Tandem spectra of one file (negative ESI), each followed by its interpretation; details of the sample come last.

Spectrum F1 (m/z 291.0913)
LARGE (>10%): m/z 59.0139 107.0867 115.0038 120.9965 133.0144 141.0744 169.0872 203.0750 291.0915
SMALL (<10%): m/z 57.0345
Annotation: Tentative formulas, best first: C12H19O6S- (98% of fragment height). Assuming C12H19O6S-: main product ions: 203.0750 C9H15O3S-, 169.0872 C9H13O3-, 141.0744 C8H13S-, 133.0144 C4H5O5-, 120.9965 C3H5O3S-, 115.0038 C4H3O4-, 107.0867 C8H11-, 59.0139 C2H3O2-, 57.0345 C3H5O-. Energy setting: 27.5.

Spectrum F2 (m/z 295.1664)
LARGE (>10%): m/z 70.0297 [C3H4NO-] 96.9600 114.0196 [C4H4NO3-] 180.1396 [C11H18NO-] 182.1188 [C10H16NO2-] 215.1655 295.1661 [C15H23N2O4- precursor]
SMALL (<10%): m/z 59.0138 [C2H3O2-] 178.1241 [C11H16NO-] 194.1189 [C11H16NO2-]
Annotation: Ion formula probably C15H23N2O4-. Confidence 0.80. Energy setting: 27.5.

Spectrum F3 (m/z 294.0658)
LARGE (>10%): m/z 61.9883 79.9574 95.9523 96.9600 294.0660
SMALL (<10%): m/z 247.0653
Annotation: Tentative formulas, best first: C10H16NO7S- (100% of fragment height). Energy setting: 27.5.

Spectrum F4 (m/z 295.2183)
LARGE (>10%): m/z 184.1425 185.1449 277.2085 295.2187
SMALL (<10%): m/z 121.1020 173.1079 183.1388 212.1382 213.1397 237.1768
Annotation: Losses from the precursor: H2O to 277.2085. Fragments with one fitting formula: 173.1079 C11H13N2-, 121.1020 C9H13-. Energy setting: 27.5.

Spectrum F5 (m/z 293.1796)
LARGE (>10%): m/z 96.9600 [HO4S-] 293.1801 [C14H29O4S- precursor]
SMALL (<10%): m/z 141.0926 275.2027
Annotation: [M-H]- of C14H30O4S; a weak lead is sodium-tetradecyl-sulfate, CCCCC(CC)CCC(CC(C)C)OS(=O)(=O)O or something close to it. Class: Organic sulfuric acids and derivatives. Confidence 0.51. Energy setting: 27.5.
Structure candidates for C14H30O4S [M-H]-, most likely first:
  sodium-tetradecyl-sulfate, CCCCC(CC)CCC(CC(C)C)OS(=O)(=O)O, p=0.41
  Myristyl sulfate, CCCCCCCCCCCCCCOS(=O)(=O)O, p=0.09
  something else, p=0.50

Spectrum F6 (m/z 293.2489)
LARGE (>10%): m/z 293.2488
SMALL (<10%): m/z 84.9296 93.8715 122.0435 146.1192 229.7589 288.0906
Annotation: Ion formula probably C19H33O2-. Energy setting: 27.5.

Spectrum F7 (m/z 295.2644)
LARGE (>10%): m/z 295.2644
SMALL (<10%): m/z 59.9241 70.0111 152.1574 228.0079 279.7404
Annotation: Composition C19H35O2-; not identified further. Energy setting: 27.5.

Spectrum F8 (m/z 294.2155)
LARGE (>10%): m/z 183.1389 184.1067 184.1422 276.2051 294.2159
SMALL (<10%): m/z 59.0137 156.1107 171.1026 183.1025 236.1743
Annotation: Losses from the precursor: H2O to 276.2051. Fragments with one fitting formula: 59.0137 C2H3O2-. Energy setting: 27.5.

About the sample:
Species named by the depositors: Coptis chinensis
Acquired on: Q Exactive
Project: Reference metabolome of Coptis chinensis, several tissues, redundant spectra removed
